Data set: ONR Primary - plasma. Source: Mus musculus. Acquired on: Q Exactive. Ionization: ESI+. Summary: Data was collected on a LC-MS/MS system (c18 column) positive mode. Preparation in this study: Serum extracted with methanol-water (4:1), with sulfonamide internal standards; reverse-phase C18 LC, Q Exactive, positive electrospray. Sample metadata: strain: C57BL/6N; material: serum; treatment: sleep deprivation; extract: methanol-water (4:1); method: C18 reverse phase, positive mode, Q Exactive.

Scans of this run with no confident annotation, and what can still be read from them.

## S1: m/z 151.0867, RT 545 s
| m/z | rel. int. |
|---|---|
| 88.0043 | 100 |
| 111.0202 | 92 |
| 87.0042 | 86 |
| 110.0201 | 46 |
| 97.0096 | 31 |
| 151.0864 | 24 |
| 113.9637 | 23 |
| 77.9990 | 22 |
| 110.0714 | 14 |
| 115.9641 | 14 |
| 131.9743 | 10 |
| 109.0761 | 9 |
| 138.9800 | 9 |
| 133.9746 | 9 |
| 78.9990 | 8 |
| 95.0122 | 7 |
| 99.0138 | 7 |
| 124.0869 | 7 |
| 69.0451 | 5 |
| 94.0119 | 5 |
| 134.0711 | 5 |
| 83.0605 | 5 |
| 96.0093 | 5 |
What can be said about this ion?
Tentative composition C8H11N2O+. Much of the strong signal is not assigned to this ion.

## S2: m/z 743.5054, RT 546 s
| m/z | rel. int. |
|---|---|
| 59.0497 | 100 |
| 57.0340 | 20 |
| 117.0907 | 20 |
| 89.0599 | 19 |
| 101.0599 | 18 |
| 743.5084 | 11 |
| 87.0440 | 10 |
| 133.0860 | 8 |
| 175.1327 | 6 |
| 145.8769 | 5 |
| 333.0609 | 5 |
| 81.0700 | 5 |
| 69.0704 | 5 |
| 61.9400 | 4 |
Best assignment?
Ranked ion formulas (unconfirmed): C42H72NaO9+ (score 0.33, explains 87%). Low-mass fragments fit 133.0860 C6H13O3+, 117.0907 C6H13O2+, 101.0599 C5H9O2+, 89.0599 C4H9O2+, 87.0440 C4H7O2+, 59.0497 C3H7O+, 57.0340 C3H5O+. Commonly read as 89.0599 (polyethylene glycol unit), though other structures fit.

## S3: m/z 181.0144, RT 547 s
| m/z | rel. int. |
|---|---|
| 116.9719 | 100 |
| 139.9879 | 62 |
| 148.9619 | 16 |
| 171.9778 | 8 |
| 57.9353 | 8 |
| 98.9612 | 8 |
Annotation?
Likely inorganic or metal-containing ion.

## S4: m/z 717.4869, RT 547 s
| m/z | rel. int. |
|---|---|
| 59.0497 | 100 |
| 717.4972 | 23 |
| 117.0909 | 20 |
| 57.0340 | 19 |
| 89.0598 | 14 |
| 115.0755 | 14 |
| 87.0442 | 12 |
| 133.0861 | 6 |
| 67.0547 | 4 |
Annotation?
Low-mass fragments fit 133.0861 C6H13O3+, 117.0909 C6H13O2+, 115.0755 C6H11O2+, 89.0598 C4H9O2+, 87.0442 C4H7O2+, 59.0497 C3H7O+, 57.0340 C3H5O+.

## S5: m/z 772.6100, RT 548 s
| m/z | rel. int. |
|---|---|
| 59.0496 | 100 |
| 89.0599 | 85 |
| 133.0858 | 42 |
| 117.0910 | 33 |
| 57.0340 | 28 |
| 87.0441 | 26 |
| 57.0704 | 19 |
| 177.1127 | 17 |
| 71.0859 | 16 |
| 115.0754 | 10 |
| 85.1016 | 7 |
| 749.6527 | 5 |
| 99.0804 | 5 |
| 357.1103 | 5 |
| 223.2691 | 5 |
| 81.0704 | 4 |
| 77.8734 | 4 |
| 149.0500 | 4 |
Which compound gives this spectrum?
Low-mass fragments fit 133.0858 C6H13O3+, 117.0910 C6H13O2+, 115.0754 C6H11O2+, 89.0599 C4H9O2+, 87.0441 C4H7O2+, 85.1016 C6H13+, 71.0859 C5H11+, 59.0496 C3H7O+, 57.0704 C4H9+, 57.0340 C3H5O+. Commonly read as 133.0858 (polyethylene glycol unit), 89.0599 (polyethylene glycol unit), though other structures fit.

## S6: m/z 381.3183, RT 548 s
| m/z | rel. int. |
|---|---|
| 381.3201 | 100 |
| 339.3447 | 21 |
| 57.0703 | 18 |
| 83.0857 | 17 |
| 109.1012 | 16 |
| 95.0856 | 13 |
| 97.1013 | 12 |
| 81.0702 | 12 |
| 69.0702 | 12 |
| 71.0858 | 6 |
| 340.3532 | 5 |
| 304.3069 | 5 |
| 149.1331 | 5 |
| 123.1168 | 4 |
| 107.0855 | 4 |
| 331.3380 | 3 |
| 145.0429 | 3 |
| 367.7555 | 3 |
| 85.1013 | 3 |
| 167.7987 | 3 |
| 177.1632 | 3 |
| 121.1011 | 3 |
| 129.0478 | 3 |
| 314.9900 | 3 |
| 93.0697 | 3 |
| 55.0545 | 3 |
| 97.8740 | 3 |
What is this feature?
Low-mass fragments fit 149.1331 C11H17+, 123.1168 C9H15+, 121.1011 C9H13+, 109.1012 C8H13+, 107.0855 C8H11+, 97.1013 C7H13+, 95.0856 C7H11+, 93.0697 C7H9+, 85.1013 C6H13+, 83.0857 C6H11+, 81.0702 C6H9+, 71.0858 C5H11+, 69.0702 C5H9+, 57.0703 C4H9+, 55.0545 C4H7+.

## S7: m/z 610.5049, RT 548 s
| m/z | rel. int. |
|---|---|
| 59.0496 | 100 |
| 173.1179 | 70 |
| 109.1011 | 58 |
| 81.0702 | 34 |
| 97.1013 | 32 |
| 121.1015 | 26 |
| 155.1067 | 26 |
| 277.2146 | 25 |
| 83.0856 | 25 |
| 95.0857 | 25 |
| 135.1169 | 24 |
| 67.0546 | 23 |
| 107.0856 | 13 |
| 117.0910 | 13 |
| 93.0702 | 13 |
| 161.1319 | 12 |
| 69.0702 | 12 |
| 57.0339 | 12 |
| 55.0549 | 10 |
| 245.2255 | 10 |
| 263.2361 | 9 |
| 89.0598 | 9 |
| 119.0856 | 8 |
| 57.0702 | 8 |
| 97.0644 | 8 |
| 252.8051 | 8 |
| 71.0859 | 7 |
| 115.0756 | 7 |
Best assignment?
C36H68NO6+; most likely C36H64O6 as [M+NH4]+. No structure assigned.
Peak assignments: 55.0549 C4H7+; 57.0339 C3H5O+; 57.0702 C4H9+; 59.0496 C3H7O+; 67.0546 C5H7+; 69.0702 C5H9+; 71.0859 C5H11+; 81.0702 C6H9+; 83.0856 C6H11+; 93.0702 C7H9+; 95.0857 C7H11+; 97.0644 C6H9O+; 97.1013 C7H13+; 107.0856 C8H11+; 109.1011 C8H13+; 115.0756 C6H11O2+; 117.0910 C6H13O2+; 119.0856 C9H11+; 121.1015 C9H13+; 135.1169 C10H15+; 155.1067 C9H15O2+; 161.1319 C12H17+; 173.1179 C9H17O3+; 263.2361 C18H31O+

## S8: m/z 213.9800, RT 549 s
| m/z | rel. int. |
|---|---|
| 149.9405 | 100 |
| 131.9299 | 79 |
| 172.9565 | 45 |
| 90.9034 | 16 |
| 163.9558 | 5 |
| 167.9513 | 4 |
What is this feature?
Likely inorganic or metal-containing ion.

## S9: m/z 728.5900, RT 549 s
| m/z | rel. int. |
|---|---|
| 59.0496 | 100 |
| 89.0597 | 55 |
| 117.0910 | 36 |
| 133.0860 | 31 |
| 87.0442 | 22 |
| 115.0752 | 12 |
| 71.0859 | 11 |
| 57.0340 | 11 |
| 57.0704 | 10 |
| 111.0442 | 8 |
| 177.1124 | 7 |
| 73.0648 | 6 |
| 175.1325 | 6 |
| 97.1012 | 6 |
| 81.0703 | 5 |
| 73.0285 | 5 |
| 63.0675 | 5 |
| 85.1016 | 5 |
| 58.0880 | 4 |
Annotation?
C38H82NO11+; most likely C38H78O11 as [M+NH4]+. No structure assigned. Likely class: Organooxygen compounds.
Possible structures for C38H78O11 [M+NH4]+ (probability): CCCCCCCCCCCCCCCCCCOCCOCCOCCOCCOCCOCCOCCOCCOCCOCCO: 11%; CCCCCCCCCCCCCCOCC(C)OCC(C)OCC(C)OCC(C)OCCOCCOCCOCCOCCOCCO: 10%; CCCCCCCCCCCCCCCOCC(C)OCC(C)OCC(C)OCCOCCOCCOCCOCCOCCOCCO: 5%; CCCCCCCCCCCCOCC(C)OCC(C)OCC(C)OCC(C)OCC(C)OCC(C)OCCOCCOCCOCCO: 5%; CCCCCCCCCCCCCCCCOCC(C)OCC(C)OCCOCCOCCOCCOCCOCCOCCOCCO (in silico): 4%; none of these: 65%
Peak assignments: 57.0340 C3H5O+; 57.0704 C4H9+; 59.0496 C3H7O+; 71.0859 C5H11+; 73.0285 C3H5O2+; 73.0648 C4H9O+; 81.0703 C6H9+; 85.1016 C6H13+; 87.0442 C4H7O2+; 97.1012 C7H13+; 111.0442 C6H7O2+; 115.0752 C6H11O2+; 117.0910 C6H13O2+; 175.1325 C9H19O3+

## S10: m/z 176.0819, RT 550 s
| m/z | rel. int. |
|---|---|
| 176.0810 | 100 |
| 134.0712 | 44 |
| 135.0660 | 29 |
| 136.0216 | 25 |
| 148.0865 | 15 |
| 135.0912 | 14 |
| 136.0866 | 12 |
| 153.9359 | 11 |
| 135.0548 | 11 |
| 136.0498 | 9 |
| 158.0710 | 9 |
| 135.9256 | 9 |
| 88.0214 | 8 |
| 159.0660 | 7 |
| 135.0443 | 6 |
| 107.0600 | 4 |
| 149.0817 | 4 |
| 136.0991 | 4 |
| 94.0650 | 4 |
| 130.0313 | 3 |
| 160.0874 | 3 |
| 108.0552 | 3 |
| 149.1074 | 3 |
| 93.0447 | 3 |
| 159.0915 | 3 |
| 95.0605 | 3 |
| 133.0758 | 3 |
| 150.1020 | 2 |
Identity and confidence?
The ion is C9H10N3O+.

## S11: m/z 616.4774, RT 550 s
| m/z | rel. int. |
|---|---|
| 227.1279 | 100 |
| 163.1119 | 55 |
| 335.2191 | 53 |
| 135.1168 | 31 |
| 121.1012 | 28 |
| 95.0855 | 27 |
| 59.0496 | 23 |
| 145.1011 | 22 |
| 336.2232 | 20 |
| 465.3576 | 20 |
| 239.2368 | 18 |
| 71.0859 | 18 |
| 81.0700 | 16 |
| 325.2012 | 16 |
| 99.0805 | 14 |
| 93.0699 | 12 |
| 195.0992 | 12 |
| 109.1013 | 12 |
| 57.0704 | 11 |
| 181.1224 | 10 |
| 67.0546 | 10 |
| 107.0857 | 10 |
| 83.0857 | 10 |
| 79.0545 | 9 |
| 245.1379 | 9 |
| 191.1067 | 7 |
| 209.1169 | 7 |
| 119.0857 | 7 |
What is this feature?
Tentative composition C34H66NO8+.
Peak assignments: 57.0704 C4H9+; 59.0496 C3H7O+; 67.0546 C5H7+; 71.0859 C5H11+; 79.0545 C6H7+; 81.0700 C6H9+; 83.0857 C6H11+; 93.0699 C7H9+; 95.0855 C7H11+; 99.0805 C6H11O+; 107.0857 C8H11+; 109.1013 C8H13+; 119.0857 C9H11+; 121.1012 C9H13+; 135.1168 C10H15+; 145.1011 C11H13+; 163.1119 C11H15O+; 181.1224 C11H17O2+; 191.1067 C12H15O2+; 209.1169 C12H17O3+; 227.1279 C12H19O4+; 239.2368 C16H31O+; 245.1379 C12H21O5+; 325.2012 C18H29O5+

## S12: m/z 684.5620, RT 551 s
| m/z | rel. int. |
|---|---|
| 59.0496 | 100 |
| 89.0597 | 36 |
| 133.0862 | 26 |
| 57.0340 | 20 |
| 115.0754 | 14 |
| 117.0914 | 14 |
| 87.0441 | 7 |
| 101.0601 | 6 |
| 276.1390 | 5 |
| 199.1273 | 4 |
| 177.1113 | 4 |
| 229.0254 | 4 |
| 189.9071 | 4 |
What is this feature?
C36H78NO10+; most likely C36H74O10 as [M+NH4]+. No structure assigned. Likely class: Organooxygen compounds. This scan alone may not settle the call.
Possible structures for C36H74O10 [M+NH4]+ (probability): CCCCCCCCCCCCCCCCCCOCCOCCOCCOCCOCCOCCOCCOCCOCCO: 49%; none of these: 51%
Peak assignments: 57.0340 C3H5O+; 59.0496 C3H7O+; 87.0441 C4H7O2+; 101.0601 C5H9O2+; 115.0754 C6H11O2+; 117.0914 C6H13O2+

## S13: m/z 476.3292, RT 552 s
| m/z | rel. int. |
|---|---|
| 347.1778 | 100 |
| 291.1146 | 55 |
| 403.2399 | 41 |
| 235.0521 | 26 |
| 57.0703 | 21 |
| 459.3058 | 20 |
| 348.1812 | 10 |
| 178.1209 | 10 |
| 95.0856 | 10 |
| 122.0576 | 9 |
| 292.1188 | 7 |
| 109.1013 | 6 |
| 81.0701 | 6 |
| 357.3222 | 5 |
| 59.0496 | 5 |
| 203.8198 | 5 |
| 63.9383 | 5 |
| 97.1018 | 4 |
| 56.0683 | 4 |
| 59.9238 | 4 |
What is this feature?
Tentatively bis(2,4-ditert-butylphenyl) hydrogen phosphite, CC(C)(C)c1ccc(OP(O)Oc2ccc(C(C)(C)C)cc2C(C)(C)C)c(C(C)(C)C)c1 (C28H43O3P, [M+NH4]+). Likely class: Benzene and substituted derivatives.
Possible structures for C28H43O3P [M+NH4]+ (probability): bis(2,4-ditert-butylphenyl) hydrogen phosphite, CC(C)(C)c1ccc(OP(O)Oc2ccc(C(C)(C)C)cc2C(C)(C)C)c(C(C)(C)C)c1: 56%; none of these: 44%
Peak assignments: 57.0703 C4H9+; 81.0701 C6H9+; 95.0856 C7H11+; 97.1018 C7H13+; 109.1013 C8H13+; 235.0521 C12H12O3P+; 291.1146 C16H20O3P+; 347.1778 C20H28O3P+; 403.2399 C24H36O3P+

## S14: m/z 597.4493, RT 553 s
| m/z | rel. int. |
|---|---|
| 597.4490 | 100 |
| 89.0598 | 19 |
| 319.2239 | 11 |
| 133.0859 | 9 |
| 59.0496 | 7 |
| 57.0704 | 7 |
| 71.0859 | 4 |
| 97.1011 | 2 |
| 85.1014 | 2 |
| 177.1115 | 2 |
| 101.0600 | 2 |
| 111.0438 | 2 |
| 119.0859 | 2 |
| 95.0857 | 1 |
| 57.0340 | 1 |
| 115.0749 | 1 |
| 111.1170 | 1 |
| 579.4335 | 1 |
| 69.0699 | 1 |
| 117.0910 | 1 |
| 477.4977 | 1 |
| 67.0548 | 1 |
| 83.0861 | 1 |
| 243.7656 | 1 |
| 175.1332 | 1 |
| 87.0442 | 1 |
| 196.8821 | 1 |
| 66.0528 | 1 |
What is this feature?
Tentative composition C36H62NaO5+. This ion alone may not settle the call.
Peak assignments: 57.0340 C3H5O+; 57.0704 C4H9+; 59.0496 C3H7O+; 67.0548 C5H7+; 69.0699 C5H9+; 71.0859 C5H11+; 83.0861 C6H11+; 85.1014 C6H13+; 87.0442 C4H7O2+; 95.0857 C7H11+; 97.1011 C7H13+; 101.0600 C5H9O2+; 111.0438 C6H7O2+; 111.1170 C8H15+; 115.0749 C6H11O2+; 117.0910 C6H13O2+; 119.0859 C9H11+; 175.1332 C9H19O3+; 319.2239 C18H32NaO3+; 597.4490 precursor

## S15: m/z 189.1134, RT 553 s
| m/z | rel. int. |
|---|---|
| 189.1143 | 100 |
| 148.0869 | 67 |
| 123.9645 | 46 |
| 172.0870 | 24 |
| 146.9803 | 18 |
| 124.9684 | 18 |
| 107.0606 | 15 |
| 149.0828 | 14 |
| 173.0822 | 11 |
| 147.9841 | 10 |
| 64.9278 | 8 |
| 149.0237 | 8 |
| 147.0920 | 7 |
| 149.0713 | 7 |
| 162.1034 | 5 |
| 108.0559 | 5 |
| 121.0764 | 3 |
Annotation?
The ion is C10H13N4+. This scan alone may not settle the call.
Peak assignments: 107.0606 C6H7N2+; 108.0559 C5H6N3+; 121.0764 C7H9N2+; 147.0920 C9H11N2+; 148.0869 C8H10N3+; 149.0828 C7H9N4+; 162.1034 C9H12N3+; 172.0870 C10H10N3+; 173.0822 C9H9N4+; 189.1143 precursor

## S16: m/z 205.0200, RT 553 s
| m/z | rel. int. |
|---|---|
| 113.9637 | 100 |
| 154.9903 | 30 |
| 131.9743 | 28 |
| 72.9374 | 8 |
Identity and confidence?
Likely inorganic or metal-containing ion.

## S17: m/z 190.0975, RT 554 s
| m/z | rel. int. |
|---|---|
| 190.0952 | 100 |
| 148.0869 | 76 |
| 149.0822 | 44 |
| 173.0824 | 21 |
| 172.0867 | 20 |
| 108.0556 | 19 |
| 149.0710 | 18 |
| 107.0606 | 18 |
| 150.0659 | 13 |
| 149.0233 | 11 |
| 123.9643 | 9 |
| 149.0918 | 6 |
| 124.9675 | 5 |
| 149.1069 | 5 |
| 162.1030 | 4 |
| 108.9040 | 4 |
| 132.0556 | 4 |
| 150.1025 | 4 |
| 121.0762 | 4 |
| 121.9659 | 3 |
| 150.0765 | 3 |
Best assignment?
Losses from the precursor: H2O to 172.0867, C2H2O to 148.0869. Low-mass fragments fit 172.0867 C10H10N3+, 162.1030 C9H12N3+, 149.0822 C7H9N4+, 148.0869 C8H10N3+, 132.0556 C7H6N3+, 108.0556 C5H6N3+, 107.0606 C6H7N2+.

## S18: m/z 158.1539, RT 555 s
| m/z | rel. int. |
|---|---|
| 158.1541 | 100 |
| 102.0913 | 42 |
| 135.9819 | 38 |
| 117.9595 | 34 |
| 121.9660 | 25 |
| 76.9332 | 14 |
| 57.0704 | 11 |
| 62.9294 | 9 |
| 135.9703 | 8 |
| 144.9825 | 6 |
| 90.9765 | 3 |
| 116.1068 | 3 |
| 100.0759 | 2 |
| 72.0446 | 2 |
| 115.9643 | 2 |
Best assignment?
C9H20NO+; most likely C9H19NO as [M+H]+. No structure assigned.

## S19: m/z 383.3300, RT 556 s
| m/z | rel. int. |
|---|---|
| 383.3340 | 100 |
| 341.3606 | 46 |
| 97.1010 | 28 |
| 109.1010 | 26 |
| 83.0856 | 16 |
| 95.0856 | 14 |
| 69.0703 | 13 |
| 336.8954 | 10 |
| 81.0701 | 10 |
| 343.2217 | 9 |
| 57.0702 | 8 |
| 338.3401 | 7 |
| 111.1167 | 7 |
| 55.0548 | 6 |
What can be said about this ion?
Low-mass fragments fit 111.1167 C8H15+, 109.1010 C8H13+, 97.1010 C7H13+, 95.0856 C7H11+, 83.0856 C6H11+, 81.0701 C6H9+, 69.0703 C5H9+, 57.0702 C4H9+, 55.0548 C4H7+.
